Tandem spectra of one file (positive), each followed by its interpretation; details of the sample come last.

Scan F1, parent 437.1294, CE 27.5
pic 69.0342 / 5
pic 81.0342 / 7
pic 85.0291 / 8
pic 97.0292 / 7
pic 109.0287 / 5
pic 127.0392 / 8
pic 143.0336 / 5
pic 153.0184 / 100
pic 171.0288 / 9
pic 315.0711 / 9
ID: Fragments with one fitting formula: 127.0392 C6H7O3+, 109.0287 C6H5O2+. Formula: undetermined. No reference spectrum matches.

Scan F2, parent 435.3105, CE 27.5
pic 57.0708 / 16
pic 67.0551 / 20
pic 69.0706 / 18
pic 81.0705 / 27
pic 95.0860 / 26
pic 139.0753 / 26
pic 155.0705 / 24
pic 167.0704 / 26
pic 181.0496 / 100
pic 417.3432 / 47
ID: Best ion formula, uncertain: C26H43O5+.
Peak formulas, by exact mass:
57.0708: C4H9+
67.0551: C5H7+
69.0706: C5H9+
81.0705: C6H9+
95.0860: C7H11+
139.0753: C8H11O2+
155.0705: C8H11O3+
167.0704: C9H11O3+
181.0496: C9H9O4+

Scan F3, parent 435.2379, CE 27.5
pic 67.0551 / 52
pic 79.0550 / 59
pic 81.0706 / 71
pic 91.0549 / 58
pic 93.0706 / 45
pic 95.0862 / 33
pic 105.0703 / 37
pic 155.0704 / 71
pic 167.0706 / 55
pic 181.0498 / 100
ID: Ion C24H35O7+, likely [M+H]+ of C24H34O7; structure open.
Peak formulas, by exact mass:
67.0551: C5H7+
79.0550: C6H7+
81.0706: C6H9+
91.0549: C7H7+
93.0706: C7H9+
95.0862: C7H11+
105.0703: C8H9+
155.0704: C8H11O3+
167.0706: C9H11O3+
181.0498: C9H9O4+

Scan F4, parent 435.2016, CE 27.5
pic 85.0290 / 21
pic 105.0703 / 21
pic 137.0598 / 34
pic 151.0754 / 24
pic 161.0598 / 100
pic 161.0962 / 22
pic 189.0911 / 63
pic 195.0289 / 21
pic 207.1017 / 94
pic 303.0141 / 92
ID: Ion C23H31O8+, likely [M+H]+ of C23H30O8; structure open.
Peak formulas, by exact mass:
85.0290: C4H5O2+
105.0703: C8H9+
137.0598: C8H9O2+
151.0754: C9H11O2+
161.0598: C10H9O2+
161.0962: C11H13O+
189.0911: C12H13O2+
195.0289: C9H7O5+
207.1017: C12H15O3+

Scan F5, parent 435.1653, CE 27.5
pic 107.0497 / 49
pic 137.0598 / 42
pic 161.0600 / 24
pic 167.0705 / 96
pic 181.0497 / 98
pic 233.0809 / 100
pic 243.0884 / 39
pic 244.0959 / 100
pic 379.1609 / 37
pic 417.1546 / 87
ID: Ion C22H27O9+, likely [M+H]+ of C22H26O9; structure open. Class: Furanoid lignans.
Peak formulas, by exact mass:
107.0497: C7H7O+
137.0598: C8H9O2+
161.0600: C10H9O2+
167.0705: C9H11O3+
181.0497: C9H9O4+
233.0809: C13H13O4+
417.1546: C22H25O8+
Structure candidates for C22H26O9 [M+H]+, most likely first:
Ciwujiatone, COc1cc(C(=O)C2COC(c3cc(OC)c(O)c(OC)c3)C2CO)cc(OC)c1O, p=0.45
something else, p=0.55

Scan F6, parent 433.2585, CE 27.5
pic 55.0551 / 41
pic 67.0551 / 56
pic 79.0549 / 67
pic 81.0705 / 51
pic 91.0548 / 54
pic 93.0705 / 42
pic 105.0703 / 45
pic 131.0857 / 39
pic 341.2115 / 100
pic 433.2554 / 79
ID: Fragments with one fitting formula: 131.0857 C10H11+, 105.0703 C8H9+, 93.0705 C7H9+, 91.0548 C7H7+. Possible markers: 91.0548 (benzyl or tropylium). Formula: undetermined. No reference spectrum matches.

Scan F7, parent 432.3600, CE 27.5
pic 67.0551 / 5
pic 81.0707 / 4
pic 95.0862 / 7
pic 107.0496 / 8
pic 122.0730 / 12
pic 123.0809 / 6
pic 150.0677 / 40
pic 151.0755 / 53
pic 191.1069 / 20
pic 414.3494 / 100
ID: Mass differences fit H2O to 414.3494. Fragments with one fitting formula: 123.0809 C8H11O+, 107.0496 C7H7O+, 95.0862 C7H11+. Ranked ion formulas (unconfirmed): C24H51NO3P+ (87% of fragment height). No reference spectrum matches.

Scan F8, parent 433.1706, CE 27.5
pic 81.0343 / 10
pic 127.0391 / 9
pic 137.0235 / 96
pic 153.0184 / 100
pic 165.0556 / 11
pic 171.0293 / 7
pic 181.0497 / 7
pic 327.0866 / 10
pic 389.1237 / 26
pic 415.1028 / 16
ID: Best ion formula, uncertain: C19H29O11+.
Peak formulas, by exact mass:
81.0343: C5H5O+
127.0391: C6H7O3+
137.0235: C7H5O3+
153.0184: C7H5O4+
165.0556: C9H9O3+
171.0293: C7H7O5+
181.0497: C9H9O4+

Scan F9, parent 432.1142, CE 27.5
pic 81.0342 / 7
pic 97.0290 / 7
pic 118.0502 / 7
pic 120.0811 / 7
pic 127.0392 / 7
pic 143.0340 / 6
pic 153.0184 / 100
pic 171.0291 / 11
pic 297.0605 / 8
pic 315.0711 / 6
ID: Ranked ion formulas (unconfirmed): C17H22NO12+ (83% of fragment height). Assuming C17H22NO12+: peaks explained: 315.0711 C13H15O9+, 297.0605 C13H13O8+, 171.0291 C7H7O5+, 153.0184 C7H5O4+, 143.0340 C6H7O4+, 127.0392 C6H7O3+, 120.0811 C8H10N+, 118.0502 C4H8NO3+, 97.0290 C5H5O2+, 81.0342 C5H5O+. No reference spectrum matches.

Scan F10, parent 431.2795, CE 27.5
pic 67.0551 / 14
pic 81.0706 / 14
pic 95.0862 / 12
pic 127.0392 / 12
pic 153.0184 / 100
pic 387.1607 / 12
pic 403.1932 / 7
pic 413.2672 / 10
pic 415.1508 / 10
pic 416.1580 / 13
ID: Ion C26H39O5+, likely [M+H]+ of C26H38O5; structure open.
Peak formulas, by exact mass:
67.0551: C5H7+
81.0706: C6H9+
95.0862: C7H11+
127.0392: C6H7O3+
153.0184: C7H5O4+
Structure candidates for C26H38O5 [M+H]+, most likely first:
CCCC=CCCCC=CCCCCCCCC1(O)CC(=O)c2c(O)cc(O)cc2O1, p=0.39
something else, p=0.61

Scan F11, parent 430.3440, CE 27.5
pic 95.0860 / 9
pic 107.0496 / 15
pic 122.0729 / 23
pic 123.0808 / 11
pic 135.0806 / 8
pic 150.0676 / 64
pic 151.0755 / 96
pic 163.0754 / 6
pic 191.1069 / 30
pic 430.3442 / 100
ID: Fragments with one fitting formula: 135.0806 C9H11O+, 123.0808 C8H11O+, 107.0496 C7H7O+, 95.0860 C7H11+. Formula: undetermined. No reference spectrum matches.

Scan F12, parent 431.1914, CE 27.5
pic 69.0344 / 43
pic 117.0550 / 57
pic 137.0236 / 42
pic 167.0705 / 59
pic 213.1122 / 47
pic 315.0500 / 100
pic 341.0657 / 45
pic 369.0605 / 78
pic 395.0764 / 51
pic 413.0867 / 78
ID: Best ion formula, uncertain: C20H31O10+.

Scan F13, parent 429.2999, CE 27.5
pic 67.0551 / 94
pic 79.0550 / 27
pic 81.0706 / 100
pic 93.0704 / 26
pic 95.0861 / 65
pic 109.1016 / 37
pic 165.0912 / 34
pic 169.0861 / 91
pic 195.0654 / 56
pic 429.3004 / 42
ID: Ion C27H41O4+, likely [M+H]+ of C27H40O4; structure open.
Peak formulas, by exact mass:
67.0551: C5H7+
79.0550: C6H7+
81.0706: C6H9+
93.0704: C7H9+
95.0861: C7H11+
109.1016: C8H13+
165.0912: C10H13O2+
169.0861: C9H13O3+
195.0654: C10H11O4+
429.3004: precursor

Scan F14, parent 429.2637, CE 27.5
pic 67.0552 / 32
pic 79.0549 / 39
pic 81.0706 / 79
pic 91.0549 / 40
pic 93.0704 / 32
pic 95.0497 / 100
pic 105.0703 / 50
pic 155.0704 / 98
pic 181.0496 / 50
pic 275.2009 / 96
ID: Ion C26H37O5+, likely [M+H]+ of C26H36O5; structure open.
Peak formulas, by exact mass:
67.0552: C5H7+
79.0549: C6H7+
81.0706: C6H9+
91.0549: C7H7+
93.0704: C7H9+
95.0497: C6H7O+
105.0703: C8H9+
155.0704: C8H11O3+
181.0496: C9H9O4+
275.2009: C18H27O2+

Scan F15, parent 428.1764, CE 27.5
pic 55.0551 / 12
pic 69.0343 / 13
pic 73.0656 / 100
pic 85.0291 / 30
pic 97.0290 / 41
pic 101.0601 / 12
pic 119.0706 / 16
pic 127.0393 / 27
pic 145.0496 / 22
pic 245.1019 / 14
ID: Ion C16H30NO12+, likely [M+NH4]+ of C16H26O12; structure open.
Peak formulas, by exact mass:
55.0551: C4H7+
69.0343: C4H5O+
73.0656: C4H9O+
85.0291: C4H5O2+
97.0290: C5H5O2+
101.0601: C5H9O2+
119.0706: C5H11O3+
127.0393: C6H7O3+
145.0496: C6H9O4+
245.1019: C11H17O6+
Structure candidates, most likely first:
CC=CCC1(C2(OC3OC(CO)C(O)C(O)C3O)OC(CO)C(O)C2O)OO1 as [M+NH4]+, p=0.08
C=C(C)CC1(C2(OC3OC(CO)C(O)C(O)C3O)OC(CO)C(O)C2O)OO1 as [M+NH4]+, p=0.08
CC=C1OC1OCC1(OC2OC(CO)C(O)C(O)C2O)OC(CO)C(O)C1O as [M+NH4]+, p=0.07
NCCOC1OC(CO)C(O)C(O)C1OC1OC(CCC(=O)O)C(O)C(O)C1O as [M+H]+, p=0.07
C=C(C)C(=O)OCC1(OC2OC(CO)C(O)C(O)C2O)OC(CO)C(O)C1O as [M+NH4]+, p=0.06
something else, p=0.64

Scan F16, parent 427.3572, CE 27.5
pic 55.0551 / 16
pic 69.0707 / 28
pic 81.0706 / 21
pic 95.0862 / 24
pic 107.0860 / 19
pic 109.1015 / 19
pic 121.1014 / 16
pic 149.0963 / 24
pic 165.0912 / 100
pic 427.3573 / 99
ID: Ion C29H47O2+, likely [M+H]+ of C29H46O2; structure open. Class: Prenol lipids.
Peak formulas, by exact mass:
55.0551: C4H7+
69.0707: C5H9+
81.0706: C6H9+
95.0862: C7H11+
107.0860: C8H11+
109.1015: C8H13+
121.1014: C9H13+
149.0963: C10H13O+
165.0912: C10H13O2+
427.3573: precursor
Structure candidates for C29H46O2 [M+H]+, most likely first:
CC(C)=CCCC(C)=CCCC(C)CCCC1(C)CCc2c(C)c(O)c(C)c(C)c2O1, p=0.49
something else, p=0.51

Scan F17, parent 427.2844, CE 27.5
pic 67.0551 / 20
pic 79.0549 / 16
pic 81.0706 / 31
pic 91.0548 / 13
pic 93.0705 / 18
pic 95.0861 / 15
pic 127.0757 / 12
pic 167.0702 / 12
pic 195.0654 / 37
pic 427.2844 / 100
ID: Ion C27H39O4+, likely [M+H]+ of C27H38O4; structure open.
Peak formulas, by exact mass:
67.0551: C5H7+
79.0549: C6H7+
81.0706: C6H9+
91.0548: C7H7+
93.0705: C7H9+
95.0861: C7H11+
127.0757: C7H11O2+
167.0702: C9H11O3+
195.0654: C10H11O4+
427.2844: precursor

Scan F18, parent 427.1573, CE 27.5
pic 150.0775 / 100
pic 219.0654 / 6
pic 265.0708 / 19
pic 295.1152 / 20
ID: Ion C16H23N6O8+, likely [M+H]+ of C16H22N6O8; structure open.
Peak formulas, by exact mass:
150.0775: C6H8N5+
219.0654: C12H11O4+
295.1152: C11H15N6O4+
Structure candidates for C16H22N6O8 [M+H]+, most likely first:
CC(O)C(NC(=O)N(C)c1ncnc2c1ncn2C1OC(CO)C(O)C1O)C(=O)O, p=0.51
something else, p=0.49

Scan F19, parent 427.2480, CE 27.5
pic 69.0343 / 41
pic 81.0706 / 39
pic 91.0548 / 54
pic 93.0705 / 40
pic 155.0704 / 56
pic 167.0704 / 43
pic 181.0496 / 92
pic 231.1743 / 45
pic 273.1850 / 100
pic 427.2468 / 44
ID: Ion C26H35O5+, likely [M+H]+ of C26H34O5; structure open. Class: Organooxygen compounds.
Peak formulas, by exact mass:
69.0343: C4H5O+
81.0706: C6H9+
91.0548: C7H7+
93.0705: C7H9+
155.0704: C8H11O3+
167.0704: C9H11O3+
181.0496: C9H9O4+
231.1743: C16H23O+
273.1850: C18H25O2+
427.2468: precursor
Structure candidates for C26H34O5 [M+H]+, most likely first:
CCC=CCC=CC=CC(=O)CC=CCCCCC(=O)c1c(O)cc(OC)cc1OC (in silico), p=0.10
something else, p=0.90

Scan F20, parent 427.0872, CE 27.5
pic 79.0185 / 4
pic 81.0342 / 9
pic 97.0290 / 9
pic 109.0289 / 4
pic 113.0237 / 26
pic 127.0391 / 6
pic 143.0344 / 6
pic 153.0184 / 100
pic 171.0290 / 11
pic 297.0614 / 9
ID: Tentatively O=C(OCC1OC(Oc2coccc2=O)C(O)C(O)C1O)c1cc(O)c(O)c(O)c1 or a related isomer (C18H18O12, [M+H]+).
Peak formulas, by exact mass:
79.0185: C5H3O+
81.0342: C5H5O+
97.0290: C5H5O2+
109.0289: C6H5O2+
113.0237: C5H5O3+
127.0391: C6H7O3+
143.0344: C6H7O4+
153.0184: C7H5O4+
171.0290: C7H7O5+
297.0614: C13H13O8+
Structure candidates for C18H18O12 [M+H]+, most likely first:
O=C(OCC1OC(Oc2coccc2=O)C(O)C(O)C1O)c1cc(O)c(O)c(O)c1, p=0.67
something else, p=0.33

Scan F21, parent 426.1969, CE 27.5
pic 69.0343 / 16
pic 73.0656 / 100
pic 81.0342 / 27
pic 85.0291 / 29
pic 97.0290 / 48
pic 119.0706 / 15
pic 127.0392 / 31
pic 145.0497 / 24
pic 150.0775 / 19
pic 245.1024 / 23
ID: Best ion formula, uncertain: C17H32NO11+.
Peak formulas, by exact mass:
69.0343: C4H5O+
73.0656: C4H9O+
81.0342: C5H5O+
85.0291: C4H5O2+
97.0290: C5H5O2+
119.0706: C5H11O3+
127.0392: C6H7O3+
145.0497: C6H9O4+
245.1024: C11H17O6+

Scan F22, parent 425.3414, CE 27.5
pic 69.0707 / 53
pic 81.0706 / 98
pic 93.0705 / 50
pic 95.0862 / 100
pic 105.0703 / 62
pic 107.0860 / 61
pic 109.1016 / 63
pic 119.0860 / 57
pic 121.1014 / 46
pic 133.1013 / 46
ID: Fragments with one fitting formula: 133.1013 C10H13+, 121.1014 C9H13+, 119.0860 C9H11+, 109.1016 C8H13+, 107.0860 C8H11+, 105.0703 C8H9+, 95.0862 C7H11+, 93.0705 C7H9+. Formula: undetermined. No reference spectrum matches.

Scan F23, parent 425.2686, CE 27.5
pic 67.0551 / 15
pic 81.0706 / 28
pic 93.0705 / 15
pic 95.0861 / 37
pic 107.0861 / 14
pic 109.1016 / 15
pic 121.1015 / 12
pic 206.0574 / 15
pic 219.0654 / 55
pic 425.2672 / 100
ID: Best ion formula, uncertain: C27H37O4+.
Peak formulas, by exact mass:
67.0551: C5H7+
81.0706: C6H9+
93.0705: C7H9+
95.0861: C7H11+
107.0861: C8H11+
109.1016: C8H13+
121.1015: C9H13+
206.0574: C11H10O4+•
219.0654: C12H11O4+
425.2672: precursor

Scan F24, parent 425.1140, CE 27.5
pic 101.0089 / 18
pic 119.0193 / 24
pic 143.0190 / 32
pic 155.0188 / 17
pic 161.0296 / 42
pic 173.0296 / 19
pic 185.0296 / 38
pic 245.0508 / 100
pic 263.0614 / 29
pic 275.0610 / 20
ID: Mass differences fit C6H10O5 to 263.0614, C6H12O6 to 245.0508, C12H20O10 to 101.0089. Formula: undetermined. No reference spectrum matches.

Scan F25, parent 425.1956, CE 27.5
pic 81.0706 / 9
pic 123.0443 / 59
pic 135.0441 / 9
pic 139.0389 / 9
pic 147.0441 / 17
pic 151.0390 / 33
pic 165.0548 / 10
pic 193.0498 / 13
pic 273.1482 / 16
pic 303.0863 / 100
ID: Best ion formula, uncertain: C25H29O6+.
Peak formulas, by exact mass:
81.0706: C6H9+
123.0443: C7H7O2+
135.0441: C8H7O2+
139.0389: C7H7O3+
147.0441: C9H7O2+
151.0390: C8H7O3+
165.0548: C9H9O3+
193.0498: C10H9O4+
273.1482: C17H21O3+
303.0863: C16H15O6+

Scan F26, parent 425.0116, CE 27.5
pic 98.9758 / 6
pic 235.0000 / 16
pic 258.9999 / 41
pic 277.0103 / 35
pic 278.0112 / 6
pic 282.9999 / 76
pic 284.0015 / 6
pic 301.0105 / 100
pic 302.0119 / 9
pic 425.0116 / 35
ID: Likely metal adduct ion.

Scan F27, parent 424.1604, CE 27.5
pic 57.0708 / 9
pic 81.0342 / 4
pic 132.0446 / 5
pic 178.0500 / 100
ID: Best ion formula, uncertain: C20H26NO9+.
Peak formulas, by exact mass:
57.0708: C4H9+
81.0342: C5H5O+
132.0446: C8H6NO+
178.0500: C9H8NO3+

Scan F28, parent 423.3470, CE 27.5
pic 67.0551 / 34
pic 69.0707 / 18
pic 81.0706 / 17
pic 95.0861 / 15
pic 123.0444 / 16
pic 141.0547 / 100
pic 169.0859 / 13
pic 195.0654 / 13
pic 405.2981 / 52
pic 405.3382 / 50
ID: Ion C26H47O4+, likely [M+H]+ of C26H46O4; structure open.
Peak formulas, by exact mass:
67.0551: C5H7+
69.0707: C5H9+
81.0706: C6H9+
95.0861: C7H11+
123.0444: C7H7O2+
141.0547: C7H9O3+
169.0859: C9H13O3+
405.3382: C26H45O3+

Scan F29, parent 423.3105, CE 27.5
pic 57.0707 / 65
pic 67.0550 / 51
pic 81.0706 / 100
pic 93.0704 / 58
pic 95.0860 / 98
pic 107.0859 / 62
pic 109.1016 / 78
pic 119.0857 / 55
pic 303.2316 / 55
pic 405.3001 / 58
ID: Best ion formula, uncertain: C25H43O5+. The call may need more than this one scan.
Peak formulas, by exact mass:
57.0707: C4H9+
67.0550: C5H7+
81.0706: C6H9+
93.0704: C7H9+
95.0860: C7H11+
107.0859: C8H11+
109.1016: C8H13+
119.0857: C9H11+
303.2316: C20H31O2+
405.3001: C25H41O4+

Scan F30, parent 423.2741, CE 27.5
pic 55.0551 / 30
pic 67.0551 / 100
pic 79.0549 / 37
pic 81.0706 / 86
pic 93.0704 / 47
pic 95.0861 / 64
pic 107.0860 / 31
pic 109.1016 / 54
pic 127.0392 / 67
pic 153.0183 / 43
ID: Ion C24H39O6+, likely [M+H]+ of C24H38O6; structure open.
Peak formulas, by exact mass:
55.0551: C4H7+
67.0551: C5H7+
79.0549: C6H7+
81.0706: C6H9+
93.0704: C7H9+
95.0861: C7H11+
107.0860: C8H11+
109.1016: C8H13+
127.0392: C6H7O3+
153.0183: C7H5O4+

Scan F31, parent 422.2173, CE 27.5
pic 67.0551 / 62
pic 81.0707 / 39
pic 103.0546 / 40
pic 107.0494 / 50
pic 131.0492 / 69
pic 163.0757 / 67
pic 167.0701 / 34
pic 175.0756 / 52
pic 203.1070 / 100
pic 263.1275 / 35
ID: Best ion formula, uncertain: C22H32NO7+.
Peak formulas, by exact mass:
67.0551: C5H7+
81.0707: C6H9+
103.0546: C8H7+
107.0494: C7H7O+
131.0492: C9H7O+
163.0757: C10H11O2+
167.0701: C9H11O3+
175.0756: C11H11O2+
203.1070: C13H15O2+
263.1275: C15H19O4+

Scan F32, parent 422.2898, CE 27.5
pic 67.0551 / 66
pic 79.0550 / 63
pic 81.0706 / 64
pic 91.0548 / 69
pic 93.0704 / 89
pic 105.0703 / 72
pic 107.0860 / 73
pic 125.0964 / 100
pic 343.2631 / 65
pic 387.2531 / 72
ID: Ion C24H40NO5+, likely [M+NH4]+ of C24H36O5; structure open.
Peak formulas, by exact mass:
67.0551: C5H7+
79.0550: C6H7+
81.0706: C6H9+
91.0548: C7H7+
93.0704: C7H9+
105.0703: C8H9+
107.0860: C8H11+
125.0964: C8H13O+
343.2631: C23H35O2+
387.2531: C24H35O4+

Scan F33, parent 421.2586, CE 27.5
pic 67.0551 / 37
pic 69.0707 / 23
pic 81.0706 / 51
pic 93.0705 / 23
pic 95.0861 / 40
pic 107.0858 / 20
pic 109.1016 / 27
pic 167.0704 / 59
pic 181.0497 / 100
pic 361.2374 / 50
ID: Best ion formula, uncertain: C24H37O6+.
Peak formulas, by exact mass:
67.0551: C5H7+
69.0707: C5H9+
81.0706: C6H9+
93.0705: C7H9+
95.0861: C7H11+
107.0858: C8H11+
109.1016: C8H13+
167.0704: C9H11O3+
181.0497: C9H9O4+
361.2374: C22H33O4+

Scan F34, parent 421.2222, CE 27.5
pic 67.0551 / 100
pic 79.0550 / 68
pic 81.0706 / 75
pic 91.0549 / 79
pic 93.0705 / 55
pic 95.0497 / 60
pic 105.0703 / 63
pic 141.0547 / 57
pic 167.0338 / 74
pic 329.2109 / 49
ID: Fragments with one fitting formula: 141.0547 C7H9O3+, 105.0703 C8H9+, 95.0497 C6H7O+, 93.0705 C7H9+. Formula: undetermined. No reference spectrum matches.

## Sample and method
Study organism: Syzygium hancei
Instrument: Q Exactive
Project: Reference metabolome of Syzygium hancei, several tissues, redundant spectra removed
